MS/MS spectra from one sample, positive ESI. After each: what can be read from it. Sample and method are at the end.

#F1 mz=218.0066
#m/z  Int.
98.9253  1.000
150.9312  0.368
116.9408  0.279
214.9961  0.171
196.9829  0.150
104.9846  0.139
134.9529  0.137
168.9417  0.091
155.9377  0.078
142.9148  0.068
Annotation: Likely inorganic or metal-containing ion. Estimated probability 0.80. Retention 3.5 min.

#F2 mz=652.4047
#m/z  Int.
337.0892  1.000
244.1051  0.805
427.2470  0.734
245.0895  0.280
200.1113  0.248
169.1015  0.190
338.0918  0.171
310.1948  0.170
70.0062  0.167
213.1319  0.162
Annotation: No annotation. Retention 2.9 min.

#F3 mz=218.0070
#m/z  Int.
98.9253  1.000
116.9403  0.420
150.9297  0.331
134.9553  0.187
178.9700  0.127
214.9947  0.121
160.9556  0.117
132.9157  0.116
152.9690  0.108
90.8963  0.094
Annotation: Likely inorganic or metal-containing ion. A better scan would help confirm this. Estimated probability 0.75. Retention 3.3 min.

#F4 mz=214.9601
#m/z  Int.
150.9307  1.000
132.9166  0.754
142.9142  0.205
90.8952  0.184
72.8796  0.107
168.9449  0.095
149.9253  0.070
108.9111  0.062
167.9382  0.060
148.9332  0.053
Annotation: Likely inorganic or metal-containing ion. Estimated probability 0.80. Retention 2.5 min.

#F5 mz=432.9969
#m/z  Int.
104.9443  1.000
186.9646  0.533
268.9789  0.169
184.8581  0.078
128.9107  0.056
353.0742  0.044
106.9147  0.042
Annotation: Likely inorganic or metal-containing ion. Estimated probability 0.80. Retention 5.8 min.

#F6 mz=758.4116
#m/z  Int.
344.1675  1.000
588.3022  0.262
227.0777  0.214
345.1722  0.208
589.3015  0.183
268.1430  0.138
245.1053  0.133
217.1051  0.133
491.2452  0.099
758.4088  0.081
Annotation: Formula candidates: C39H61NNaO12+ 0.09. Retention 3.2 min.

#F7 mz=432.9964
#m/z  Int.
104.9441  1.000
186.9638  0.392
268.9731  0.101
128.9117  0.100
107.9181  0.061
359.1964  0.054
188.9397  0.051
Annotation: Likely inorganic or metal-containing ion. Estimated probability 0.80. Retention 5.7 min.

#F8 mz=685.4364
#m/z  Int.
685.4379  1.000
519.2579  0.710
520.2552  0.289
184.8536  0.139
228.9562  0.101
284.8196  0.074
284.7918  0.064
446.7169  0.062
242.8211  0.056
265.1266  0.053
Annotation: Ion formula probably C42H63NaO4P+. This ion alone may not settle the call. Some main peaks are unassigned, so the spectrum may be mixed. Retention 6.2 min.

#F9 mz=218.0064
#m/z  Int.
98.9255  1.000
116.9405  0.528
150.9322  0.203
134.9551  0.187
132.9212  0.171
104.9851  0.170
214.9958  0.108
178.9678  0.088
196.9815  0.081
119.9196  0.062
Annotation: Likely inorganic or metal-containing ion. A better scan would help confirm this. Estimated probability 0.74. Retention 3.4 min.

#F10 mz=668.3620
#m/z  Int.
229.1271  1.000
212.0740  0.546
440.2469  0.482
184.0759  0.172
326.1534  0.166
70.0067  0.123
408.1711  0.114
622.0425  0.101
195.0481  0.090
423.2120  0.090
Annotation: Formula candidates: C31H59NO10PS+ 0.08. Retention 3.0 min.

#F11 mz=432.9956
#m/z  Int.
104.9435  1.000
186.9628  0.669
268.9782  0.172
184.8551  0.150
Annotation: Likely inorganic or metal-containing ion. Estimated probability 0.80. Retention 5.8 min.

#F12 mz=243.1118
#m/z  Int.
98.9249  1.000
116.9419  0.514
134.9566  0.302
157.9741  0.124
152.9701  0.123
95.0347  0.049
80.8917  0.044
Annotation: Likely inorganic or metal-containing ion. Estimated probability 0.80. Retention 5.0 min.

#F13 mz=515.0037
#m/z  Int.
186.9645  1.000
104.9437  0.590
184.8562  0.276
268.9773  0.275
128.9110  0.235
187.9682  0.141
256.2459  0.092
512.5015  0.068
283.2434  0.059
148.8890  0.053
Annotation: Likely inorganic or metal-containing ion. Estimated probability 0.80. Retention 5.9 min.

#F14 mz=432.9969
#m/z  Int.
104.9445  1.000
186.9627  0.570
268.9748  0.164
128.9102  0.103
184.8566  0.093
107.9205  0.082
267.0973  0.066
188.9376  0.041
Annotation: Likely inorganic or metal-containing ion. Estimated probability 0.80. Retention 5.8 min.

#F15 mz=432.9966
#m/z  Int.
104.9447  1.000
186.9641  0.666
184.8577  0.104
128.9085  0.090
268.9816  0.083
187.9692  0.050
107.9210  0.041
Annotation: Likely inorganic or metal-containing ion. Estimated probability 0.80. Retention 5.9 min.

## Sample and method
Organism: Bacteroides thetaiotaomicron
Mass spectrometer: impact HD
Setting: anaerobic
Treatment: coffee extract
Medium: diluted BHI
Extract: 50% methanol-water
Strain: VPI-5482
Time: 48 h
Data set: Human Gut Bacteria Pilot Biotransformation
